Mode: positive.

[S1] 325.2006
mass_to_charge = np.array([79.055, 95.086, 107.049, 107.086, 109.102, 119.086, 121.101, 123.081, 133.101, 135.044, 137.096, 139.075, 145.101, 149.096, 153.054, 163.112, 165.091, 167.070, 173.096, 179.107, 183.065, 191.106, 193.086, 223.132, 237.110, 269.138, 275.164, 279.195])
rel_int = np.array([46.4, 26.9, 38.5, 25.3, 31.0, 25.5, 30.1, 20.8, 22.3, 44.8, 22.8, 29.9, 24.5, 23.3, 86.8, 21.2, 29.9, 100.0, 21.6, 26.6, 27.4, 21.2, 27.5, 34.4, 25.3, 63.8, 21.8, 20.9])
annotation = ["C6H7+", "C7H11+", "C7H7O+", "C8H11+", "C8H13+", "C9H11+", "C9H13+", "C8H11O+", "C10H13+ (loss of C8H16O5)", "C8H7O2+ (loss of C10H22O3)", "C9H13O+ (loss of C9H16O4)", "C8H11O2+ (loss of C10H18O3)", "C11H13+ (loss of C7H16O5)", "C10H13O+ (loss of C8H16O4)", "C8H9O3+ (loss of C10H20O2)", "C11H15O+ (loss of C7H14O4)", "C10H13O2+ (loss of C8H16O3)", "C9H11O3+ (loss of C9H18O2)", "C12H13O+ (loss of C6H16O4)", "C11H15O2+ (loss of C7H14O3)", "C9H11O4+ (loss of C9H18O)", "C12H15O2+ (loss of C6H14O3)", "C11H13O3+ (loss of C7H16O2)", "", "", "", "C17H23O3+ (loss of CH6O2)", "C17H27O3+ (loss of CH2O2)"]
Assignment: Ion C18H29O5+, likely [M+H]+ of C18H28O5; structure open. (p = 0.87). tR 9.8 min.

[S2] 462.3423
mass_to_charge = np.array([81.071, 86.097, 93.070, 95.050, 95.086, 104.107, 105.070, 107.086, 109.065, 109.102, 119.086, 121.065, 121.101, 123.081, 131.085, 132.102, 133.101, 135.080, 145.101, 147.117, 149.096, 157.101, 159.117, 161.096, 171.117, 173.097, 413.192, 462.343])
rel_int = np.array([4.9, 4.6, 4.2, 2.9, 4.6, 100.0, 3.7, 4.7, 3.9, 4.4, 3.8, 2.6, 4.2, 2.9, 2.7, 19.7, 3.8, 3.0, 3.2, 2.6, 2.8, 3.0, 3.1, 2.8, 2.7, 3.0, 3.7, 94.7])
annotation = ["C6H9+", "C5H12N+", "C7H9+", "", "C7H11+", "C5H14NO+", "", "C8H11+", "", "C8H13+", "", "", "C9H13+", "", "", "C6H14NO2+", "", "", "", "", "", "", "", "", "", "", "", "C24H48NO7+ precursor"]
Assignment: Tentatively LDGCC 14:0, CCCCCCCCCCCCCC(=O)OCC(O)COC(OCC[N+](C)(C)C)C(=O)[O-] or a related isomer (C24H47NO7, [M+H]+). (p = 0.65). tR 9.9 min.
Ranked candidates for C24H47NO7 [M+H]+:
- LDGCC 14:0, CCCCCCCCCCCCCC(=O)OCC(O)COC(OCC[N+](C)(C)C)C(=O)[O-], p=0.43
- not listed, p=0.57

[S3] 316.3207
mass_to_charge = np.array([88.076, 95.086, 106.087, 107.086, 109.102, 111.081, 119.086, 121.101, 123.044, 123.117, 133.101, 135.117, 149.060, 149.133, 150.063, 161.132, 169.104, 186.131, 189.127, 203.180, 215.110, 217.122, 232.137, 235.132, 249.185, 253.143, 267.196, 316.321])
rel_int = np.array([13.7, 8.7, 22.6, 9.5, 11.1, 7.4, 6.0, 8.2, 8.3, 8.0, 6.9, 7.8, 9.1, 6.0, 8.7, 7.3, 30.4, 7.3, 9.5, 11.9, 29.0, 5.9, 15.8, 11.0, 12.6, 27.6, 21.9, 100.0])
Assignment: Ion formula probably C19H42NO2+. A better scan would help confirm this. tR 9.9 min.

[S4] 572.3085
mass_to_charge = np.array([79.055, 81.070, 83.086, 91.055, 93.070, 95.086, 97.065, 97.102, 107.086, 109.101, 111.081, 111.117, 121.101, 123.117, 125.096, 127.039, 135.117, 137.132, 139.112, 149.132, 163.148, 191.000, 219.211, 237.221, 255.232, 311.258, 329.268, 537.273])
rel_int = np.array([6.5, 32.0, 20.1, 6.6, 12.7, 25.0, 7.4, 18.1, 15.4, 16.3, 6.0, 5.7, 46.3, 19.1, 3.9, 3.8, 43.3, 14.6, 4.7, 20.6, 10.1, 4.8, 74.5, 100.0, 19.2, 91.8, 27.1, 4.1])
annotation = ["C6H7+", "C6H9+", "C6H11+", "C7H7+", "C7H9+", "C7H11+", "C6H9O+", "C7H13+", "C8H11+", "C8H13+", "C7H11O+", "C8H15+", "C9H13+", "C9H15+", "", "", "C10H15+", "C10H17+", "C9H15O+", "C11H17+", "C12H19+", "C6H7O5S+", "C16H27+", "C16H29O+", "C16H31O2+", "", "", "C25H45O10S+ (loss of H2O + NH3)"]
Assignment: Likely the lipid SQMG 16:1 (C25H46O11S, [M+NH4]+). (p = 0.79). tR 9.9 min.

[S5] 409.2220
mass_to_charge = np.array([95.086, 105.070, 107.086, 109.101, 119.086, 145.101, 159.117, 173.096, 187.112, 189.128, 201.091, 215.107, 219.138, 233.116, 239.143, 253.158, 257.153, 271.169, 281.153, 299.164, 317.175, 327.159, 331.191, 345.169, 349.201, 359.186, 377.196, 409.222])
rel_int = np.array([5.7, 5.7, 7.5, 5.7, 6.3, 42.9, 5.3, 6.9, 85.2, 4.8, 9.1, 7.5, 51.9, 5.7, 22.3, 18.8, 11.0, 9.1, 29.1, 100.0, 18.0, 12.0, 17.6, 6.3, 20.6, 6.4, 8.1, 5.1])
annotation = ["C7H11+", "C8H9+", "C8H11+", "C8H13+", "C9H11+", "C11H13+", "C12H15+", "C12H13O+", "C13H15O+", "C13H17O+", "C13H13O2+", "C14H15O2+ (loss of C8H18O5)", "C14H19O2+ (loss of C8H14O5)", "", "", "", "C17H21O2+ (loss of C5H12O5)", "C18H23O2+ (loss of C4H10O5)", "", "", "C19H25O4+ (loss of C3H8O3)", "", "C20H27O4+ (loss of C2H6O3)", "", "C20H29O5+ (loss of C2H4O2)", "C21H27O5+ (loss of CH6O2)", "", "C22H33O7+ precursor"]
Assignment: Ion C22H33O7+, likely [M+H]+ of C22H32O7; structure open. (p = 0.97). tR 10.0 min.

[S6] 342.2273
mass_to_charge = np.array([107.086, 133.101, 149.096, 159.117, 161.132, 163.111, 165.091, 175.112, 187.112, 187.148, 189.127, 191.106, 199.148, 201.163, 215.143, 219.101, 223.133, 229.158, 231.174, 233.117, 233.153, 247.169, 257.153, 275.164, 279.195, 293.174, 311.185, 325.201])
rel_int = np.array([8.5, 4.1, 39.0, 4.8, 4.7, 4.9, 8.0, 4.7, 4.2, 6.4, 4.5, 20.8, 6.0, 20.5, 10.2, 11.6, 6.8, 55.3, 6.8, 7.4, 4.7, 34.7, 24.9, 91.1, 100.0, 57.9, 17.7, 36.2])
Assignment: Ion C18H32NO5+, likely [M+NH4]+ of C18H28O5; structure open. tR 10.0 min.

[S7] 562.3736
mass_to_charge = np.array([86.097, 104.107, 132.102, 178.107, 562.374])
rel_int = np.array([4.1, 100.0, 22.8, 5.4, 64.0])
annotation = ["C5H12N+", "C5H14NO+", "C6H14NO2+", "C7H16NO4+", "C32H52NO7+ precursor"]
Assignment: Tentatively LDGCC 22:6, CCC=CCC=CCC=CCC=CCC=CCC=CCCC(=O)OCC(O)COC(OCC[N+](C)(C)C)C(=O)[O-] or a related isomer (C32H51NO7, [M+H]+). Class: Glycerolipids. (p = 0.67). tR 10.0 min.
Ranked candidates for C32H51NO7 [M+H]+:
- LDGCC 22:6, CCC=CCC=CCC=CCC=CCC=CCC=CCCC(=O)OCC(O)COC(OCC[N+](C)(C)C)C(=O)[O-], p=0.67
- CCC=CCC=CCC=CCC=CCC=CCC=CCCC(=O)OC(CO)COC(OCC[N+](C)(C)C)C(=O)[O-] (in silico), p=0.03
- not listed, p=0.30

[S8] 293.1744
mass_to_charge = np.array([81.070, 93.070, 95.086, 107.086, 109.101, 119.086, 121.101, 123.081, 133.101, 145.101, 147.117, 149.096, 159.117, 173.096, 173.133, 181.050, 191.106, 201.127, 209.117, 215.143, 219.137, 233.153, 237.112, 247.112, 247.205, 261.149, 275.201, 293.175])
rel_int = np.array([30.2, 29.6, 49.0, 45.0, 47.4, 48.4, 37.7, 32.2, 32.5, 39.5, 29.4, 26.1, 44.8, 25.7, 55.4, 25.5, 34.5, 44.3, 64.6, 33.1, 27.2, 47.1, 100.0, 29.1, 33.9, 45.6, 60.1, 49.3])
annotation = ["C6H9+", "C7H9+", "C7H11+ (loss of C10H14O4)", "C8H11+ (loss of C9H14O4)", "C8H13+ (loss of C9H12O4)", "C9H11+ (loss of C8H14O4)", "C9H13+ (loss of C8H12O4)", "C8H11O+ (loss of C9H14O3)", "C10H13+ (loss of C7H12O4)", "C11H13+ (loss of C6H12O4)", "C11H15+ (loss of C6H10O4)", "C10H13O+ (loss of C7H12O3)", "C12H15+ (loss of C5H10O4)", "C12H13O+ (loss of C5H12O3)", "C13H17+ (loss of C4H8O4)", "C9H9O4+ (loss of C8H16)", "C12H15O2+ (loss of C5H10O2)", "C14H17O+ (loss of C3H8O3)", "C12H17O3+ (loss of C5H8O)", "C15H19O+ (loss of C2H6O3)", "", "C15H21O2+ (loss of C2H4O2)", "", "", "", "C16H21O3+ (loss of CH4O)", "", "C17H25O4+ precursor"]
Assignment: Ion formula C17H25O4+; adduct and structure open. (p = 1.00). tR 10.0 min.

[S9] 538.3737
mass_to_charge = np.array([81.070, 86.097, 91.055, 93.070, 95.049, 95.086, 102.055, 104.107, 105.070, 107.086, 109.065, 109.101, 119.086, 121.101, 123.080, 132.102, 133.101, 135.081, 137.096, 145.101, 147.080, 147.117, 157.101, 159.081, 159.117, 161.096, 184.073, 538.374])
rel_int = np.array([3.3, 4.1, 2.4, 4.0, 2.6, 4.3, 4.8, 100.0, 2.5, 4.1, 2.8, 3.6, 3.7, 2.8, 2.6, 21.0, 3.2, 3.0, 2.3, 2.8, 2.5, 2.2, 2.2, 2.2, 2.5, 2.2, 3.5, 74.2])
annotation = ["", "C5H12N+", "", "", "", "C7H11+", "C4H8NO2+", "C5H14NO+", "", "C8H11+", "", "", "", "", "", "C6H14NO2+", "", "", "", "", "", "", "", "", "", "", "", "C30H52NO7+ precursor"]
Assignment: [M+H]+ of C30H51NO7; probably LDGCC 20:4, CCC=CCC=CCC=CCC=CCCCCCCC(=O)OCC(O)COC(OCC[N+](C)(C)C)C(=O)[O-] or a near isomer. (p = 0.82). tR 10.0 min.
Ranked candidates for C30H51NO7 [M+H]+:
- LDGCC 20:4, CCC=CCC=CCC=CCC=CCCCCCCC(=O)OCC(O)COC(OCC[N+](C)(C)C)C(=O)[O-], p=0.35
- not listed, p=0.65

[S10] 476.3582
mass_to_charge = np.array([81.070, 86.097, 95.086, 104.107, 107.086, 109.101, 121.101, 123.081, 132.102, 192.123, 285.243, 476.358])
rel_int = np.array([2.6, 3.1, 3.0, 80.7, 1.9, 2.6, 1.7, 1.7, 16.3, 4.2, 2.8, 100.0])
annotation = ["", "", "", "C5H14NO+", "", "", "", "", "C6H14NO2+", "C8H18NO4+", "", "C25H50NO7+ precursor"]
Assignment: Ion formula probably C25H50NO7+. (p = 0.70). tR 10.1 min.
Ranked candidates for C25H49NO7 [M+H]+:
- CCCCCCCCCCCCCCC(=O)OCC(O)COC(OCC[N+](C)(C)C)C(=O)[O-], p=0.27
- not listed, p=0.73

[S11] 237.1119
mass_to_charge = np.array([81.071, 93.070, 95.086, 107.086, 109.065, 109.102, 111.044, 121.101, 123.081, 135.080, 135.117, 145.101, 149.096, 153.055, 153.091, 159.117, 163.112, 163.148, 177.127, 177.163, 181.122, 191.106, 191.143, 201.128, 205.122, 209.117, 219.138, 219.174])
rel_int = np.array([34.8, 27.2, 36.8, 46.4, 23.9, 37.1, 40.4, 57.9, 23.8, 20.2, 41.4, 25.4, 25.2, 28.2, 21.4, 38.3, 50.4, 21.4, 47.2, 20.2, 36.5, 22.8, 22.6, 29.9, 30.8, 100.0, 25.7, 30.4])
annotation = ["C6H9+ (loss of C7H8O4)", "C7H9+ (loss of C6H8O4)", "C7H11+ (loss of C6H6O4)", "C8H11+ (loss of C5H6O4)", "C7H9O+ (loss of C6H8O3)", "C8H13+ (loss of C5H4O4)", "C6H7O2+ (loss of C7H10O2)", "C9H13+ (loss of C4H4O4)", "C8H11O+ (loss of C5H6O3)", "C9H11O+ (loss of C4H6O3)", "C10H15+ (loss of C3H2O4)", "C11H13+ (loss of C2H4O4)", "C10H13O+ (loss of C3H4O3)", "C8H9O3+ (loss of C5H8O)", "C9H13O2+ (loss of C4H4O2)", "C12H15+ (loss of CH2O4)", "C11H15O+ (loss of C2H2O3)", "", "", "", "C11H17O2+ (loss of C2O2)", "", "", "", "", "", "", ""]
Assignment: Ion formula C13H17O4+; adduct and structure open. (p = 0.99). tR 10.1 min.

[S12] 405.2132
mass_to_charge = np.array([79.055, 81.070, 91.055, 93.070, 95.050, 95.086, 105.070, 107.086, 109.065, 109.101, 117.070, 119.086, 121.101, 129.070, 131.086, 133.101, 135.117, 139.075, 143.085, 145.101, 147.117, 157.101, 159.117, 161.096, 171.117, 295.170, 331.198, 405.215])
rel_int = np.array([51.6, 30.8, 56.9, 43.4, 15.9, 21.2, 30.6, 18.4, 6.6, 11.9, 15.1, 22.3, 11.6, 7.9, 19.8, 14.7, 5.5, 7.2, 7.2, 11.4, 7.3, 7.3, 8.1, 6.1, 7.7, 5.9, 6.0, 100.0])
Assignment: By mass alone: 171.117 C13H15+, 161.096 C11H13O+, 147.117 C11H15+, 145.101 C11H13+, 135.117 C10H15+, 133.101 C10H13+, 131.086 C10H11+, 129.070 C10H9+, 121.101 C9H13+, 119.086 C9H11+, 117.070 C9H9+, 109.101 C8H13+, 109.065 C7H9O+, 107.086 C8H11+, 105.070 C8H9+, 95.086 C7H11+, 95.050 C6H7O+, 93.070 C7H9+, 91.055 C7H7+, 81.070 C6H9+, 79.055 C6H7+. Tentative formulas, best first: C20H29N4O5+, score 0.45. tR 10.1 min.

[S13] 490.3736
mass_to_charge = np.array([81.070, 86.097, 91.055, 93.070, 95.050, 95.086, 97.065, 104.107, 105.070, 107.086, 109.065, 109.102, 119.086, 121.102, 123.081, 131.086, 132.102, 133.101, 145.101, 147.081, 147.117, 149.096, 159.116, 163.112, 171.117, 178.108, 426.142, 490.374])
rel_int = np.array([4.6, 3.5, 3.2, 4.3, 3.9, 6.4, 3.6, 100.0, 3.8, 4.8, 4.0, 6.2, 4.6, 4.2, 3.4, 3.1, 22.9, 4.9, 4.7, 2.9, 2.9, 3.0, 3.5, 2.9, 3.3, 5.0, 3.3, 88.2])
annotation = ["C6H9+", "", "", "C7H9+", "", "C7H11+", "", "C5H14NO+", "", "C8H11+", "C7H9O+", "C8H13+", "C9H11+", "C9H13+", "", "", "C6H14NO2+", "C10H13+", "C11H13+", "", "", "", "", "", "", "C7H16NO4+", "", "C26H52NO7+ precursor"]
Assignment: Tentatively LDGCC 16:0, CCCCCCCCCCCCCCCC(=O)OCC(O)COC(OCC[N+](C)(C)C)C(=O)[O-] or a related isomer (C26H51NO7, [M+H]+). (p = 0.68). tR 10.2 min.
Ranked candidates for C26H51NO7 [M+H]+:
- LDGCC 16:0, CCCCCCCCCCCCCCCC(=O)OCC(O)COC(OCC[N+](C)(C)C)C(=O)[O-], p=0.68
- not listed, p=0.32

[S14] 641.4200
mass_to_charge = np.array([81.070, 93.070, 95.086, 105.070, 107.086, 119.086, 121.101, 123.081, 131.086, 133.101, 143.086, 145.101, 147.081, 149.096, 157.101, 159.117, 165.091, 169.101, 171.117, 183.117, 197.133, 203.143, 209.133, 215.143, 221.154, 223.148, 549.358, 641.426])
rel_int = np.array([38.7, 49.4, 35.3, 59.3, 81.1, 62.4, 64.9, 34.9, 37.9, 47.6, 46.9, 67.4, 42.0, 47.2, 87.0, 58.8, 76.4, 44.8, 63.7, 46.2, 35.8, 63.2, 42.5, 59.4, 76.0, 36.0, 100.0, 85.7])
annotation = ["C6H9+", "C7H9+", "C7H11+", "C8H9+", "C8H11+", "C9H11+", "C9H13+", "C8H11O+", "C10H11+", "C10H13+", "C11H11+", "C11H13+", "C10H11O+", "C10H13O+", "C12H13+", "C12H15+", "C10H13O2+", "C13H13+", "C13H15+", "C14H15+", "C15H17+", "C14H19O+", "C16H17+", "C15H19O+", "C14H21O2+", "C17H19+", "C35H49O5+ (loss of C7H8)", "C42H57O5+ precursor"]
Assignment: Ion formula C42H57O5+; adduct and structure open. Class: Prenol lipids. (p = 0.95). tR 10.2 min.
Ranked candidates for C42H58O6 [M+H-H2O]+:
- Fucoxanthin, CC(=O)OC1CC(C)(C)C(=C=CC(C)=CC=CC(C)=CC=CC=C(C)C=CC=C(C)C(=O)CC23OC2(C)CC(O)CC3(C)C)C(C)(O)C1, p=0.23
- not listed, p=0.77

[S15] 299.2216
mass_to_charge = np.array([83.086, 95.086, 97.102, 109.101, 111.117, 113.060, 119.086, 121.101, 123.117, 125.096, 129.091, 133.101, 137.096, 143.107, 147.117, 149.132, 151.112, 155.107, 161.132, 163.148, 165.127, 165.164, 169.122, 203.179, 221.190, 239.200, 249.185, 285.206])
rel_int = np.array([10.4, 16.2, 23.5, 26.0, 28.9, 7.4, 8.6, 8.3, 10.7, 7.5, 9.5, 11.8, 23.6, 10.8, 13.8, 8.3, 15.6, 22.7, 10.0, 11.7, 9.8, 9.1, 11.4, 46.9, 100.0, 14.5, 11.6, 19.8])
annotation = ["C6H11+", "C7H11+", "C7H13+", "C8H13+ (loss of C9H18O4)", "C8H15+ (loss of C9H16O4)", "C6H9O2+ (loss of C11H22O2)", "C9H11+ (loss of C8H20O4)", "C9H13+ (loss of C8H18O4)", "C9H15+ (loss of C8H16O4)", "C8H13O+ (loss of C9H18O3)", "C7H13O2+ (loss of C10H18O2)", "C10H13+ (loss of C7H18O4)", "C9H13O+ (loss of C8H18O3)", "C8H15O2+ (loss of C9H16O2)", "C11H15+ (loss of C6H16O4)", "C11H17+ (loss of C6H14O4)", "C10H15O+ (loss of C7H16O3)", "C9H15O2+ (loss of C8H16O2)", "C12H17+ (loss of C5H14O4)", "C12H19+ (loss of C5H12O4)", "C11H17O+ (loss of C6H14O3)", "C12H21+ (loss of C5H10O4)", "C10H17O2+ (loss of C7H14O2)", "C15H23+ (loss of C2H8O4)", "C15H25O+ (loss of C2H6O3)", "C15H27O2+ (loss of C2H4O2)", "C16H25O2+ (loss of CH6O2)", ""]
Assignment: A weak lead: FA 16:2;O2 methyl ester, C17H30O4, [M+H]+. (p = 0.53). tR 10.2 min.

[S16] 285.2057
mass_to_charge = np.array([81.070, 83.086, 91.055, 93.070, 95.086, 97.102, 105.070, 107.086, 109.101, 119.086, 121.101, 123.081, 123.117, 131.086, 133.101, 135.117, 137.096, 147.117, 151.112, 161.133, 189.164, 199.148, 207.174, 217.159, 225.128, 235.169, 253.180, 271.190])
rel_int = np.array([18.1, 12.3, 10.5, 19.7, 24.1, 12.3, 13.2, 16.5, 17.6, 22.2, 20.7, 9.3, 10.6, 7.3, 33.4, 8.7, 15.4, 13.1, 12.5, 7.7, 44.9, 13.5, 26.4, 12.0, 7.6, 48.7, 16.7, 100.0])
annotation = ["C6H9+", "C6H11+", "C7H7+ (loss of C9H22O4)", "C7H9+ (loss of C9H20O4)", "C7H11+ (loss of C9H18O4)", "C7H13+ (loss of C9H16O4)", "C8H9+ (loss of C8H20O4)", "C8H11+ (loss of C8H18O4)", "C8H13+ (loss of C8H16O4)", "C9H11+ (loss of C7H18O4)", "C9H13+ (loss of C7H16O4)", "C8H11O+ (loss of C8H18O3)", "C9H15+ (loss of C7H14O4)", "C10H11+ (loss of C6H18O4)", "C10H13+ (loss of C6H16O4)", "C10H15+ (loss of C6H14O4)", "C9H13O+ (loss of C7H16O3)", "C11H15+ (loss of C5H14O4)", "C10H15O+ (loss of C6H14O3)", "", "C14H21+ (loss of C2H8O4)", "C15H19+ (loss of CH10O4)", "C14H23O+ (loss of C2H6O3)", "C15H21O+ (loss of CH8O3)", "", "C15H23O2+ (loss of CH6O2)", "C15H25O3+ (loss of CH4O)", ""]
Assignment: Ion C16H29O4+, likely [M+H]+ of C16H28O4; structure open. (p = 0.90). tR 10.2 min.

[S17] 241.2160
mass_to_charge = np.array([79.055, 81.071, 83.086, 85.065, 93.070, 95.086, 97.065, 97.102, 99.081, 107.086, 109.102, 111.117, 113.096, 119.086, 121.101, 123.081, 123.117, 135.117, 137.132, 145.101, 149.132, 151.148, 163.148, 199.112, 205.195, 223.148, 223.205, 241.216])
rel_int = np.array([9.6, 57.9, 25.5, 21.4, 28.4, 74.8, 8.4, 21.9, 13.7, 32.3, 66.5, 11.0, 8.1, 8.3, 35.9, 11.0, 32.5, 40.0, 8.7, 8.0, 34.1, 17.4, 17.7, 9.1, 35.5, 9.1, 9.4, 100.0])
annotation = ["C6H7+ (loss of C9H22O2)", "C6H9+ (loss of C9H20O2)", "C6H11+ (loss of C9H18O2)", "C5H9O+ (loss of C10H20O)", "C7H9+ (loss of C8H20O2)", "C7H11+ (loss of C8H18O2)", "C6H9O+ (loss of C9H20O)", "C7H13+ (loss of C8H16O2)", "C6H11O+ (loss of C9H18O)", "C8H11+ (loss of C7H18O2)", "C8H13+ (loss of C7H16O2)", "C8H15+ (loss of C7H14O2)", "C7H13O+ (loss of C8H16O)", "C9H11+ (loss of C6H18O2)", "C9H13+ (loss of C6H16O2)", "C8H11O+ (loss of C7H18O)", "C9H15+ (loss of C6H14O2)", "", "C10H17+ (loss of C5H12O2)", "", "", "C11H19+ (loss of C4H10O2)", "C12H19+ (loss of C3H10O2)", "", "C15H25+ (loss of 2 H2O)", "", "C15H27O+ (loss of H2O)", "C15H29O2+ precursor"]
Assignment: Ion C15H29O2+, likely [M+H]+ of C15H28O2; structure open. (p = 0.86). tR 10.3 min.

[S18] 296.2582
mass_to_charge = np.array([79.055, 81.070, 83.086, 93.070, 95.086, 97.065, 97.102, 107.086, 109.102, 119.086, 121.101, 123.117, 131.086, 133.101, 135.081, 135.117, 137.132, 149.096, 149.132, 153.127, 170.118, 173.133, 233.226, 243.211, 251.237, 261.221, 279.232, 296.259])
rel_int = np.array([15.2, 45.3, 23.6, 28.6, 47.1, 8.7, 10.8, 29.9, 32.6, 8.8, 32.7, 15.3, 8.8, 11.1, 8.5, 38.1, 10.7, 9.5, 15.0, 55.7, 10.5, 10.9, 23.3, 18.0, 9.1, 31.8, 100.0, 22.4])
annotation = ["C6H7+", "C6H9+", "C6H11+", "C7H9+", "C7H11+", "C6H9O+ (loss of C12H25NO)", "C7H13+ (loss of C11H21NO2)", "C8H11+ (loss of C10H23NO2)", "C8H13+ (loss of C10H21NO2)", "C9H11+ (loss of C9H23NO2)", "C9H13+ (loss of C9H21NO2)", "C9H15+ (loss of C9H19NO2)", "C10H11+ (loss of C8H23NO2)", "C10H13+ (loss of C8H21NO2)", "C9H11O+ (loss of C9H23NO)", "C10H15+ (loss of C8H19NO2)", "C10H17+ (loss of C8H17NO2)", "C10H13O+ (loss of C8H21NO)", "C11H17+ (loss of C7H17NO2)", "C10H17O+ (loss of C8H17NO)", "C9H16NO2+ (loss of C9H18)", "", "C17H29+ (loss of CH5NO2)", "C18H27+ (loss of 2 H2O + NH3)", "C17H31O+ (loss of CH3NO)", "C18H29O+ (loss of H2O + NH3)", "C18H31O2+ (loss of NH3)", "C18H34NO2+ precursor"]
Assignment: A weak lead: FA 18:2;O amide, C18H33NO2, [M+H]+. (p = 0.54). tR 10.3 min.

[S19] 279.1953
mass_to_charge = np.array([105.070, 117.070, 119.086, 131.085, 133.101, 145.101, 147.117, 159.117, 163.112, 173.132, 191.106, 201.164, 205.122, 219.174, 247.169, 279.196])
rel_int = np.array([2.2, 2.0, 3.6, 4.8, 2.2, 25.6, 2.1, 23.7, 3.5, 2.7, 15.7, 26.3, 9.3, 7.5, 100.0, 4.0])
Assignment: Ion formula C17H27O3+; adduct and structure open. tR 10.3 min.

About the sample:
Source given for the study: environmental samples
Instrument: Q Exactive
Preparation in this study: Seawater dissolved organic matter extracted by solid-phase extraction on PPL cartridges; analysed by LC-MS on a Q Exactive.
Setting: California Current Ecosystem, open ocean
Extract: solid-phase extraction, PPL cartridge
Material: seawater dissolved organic matter
Title: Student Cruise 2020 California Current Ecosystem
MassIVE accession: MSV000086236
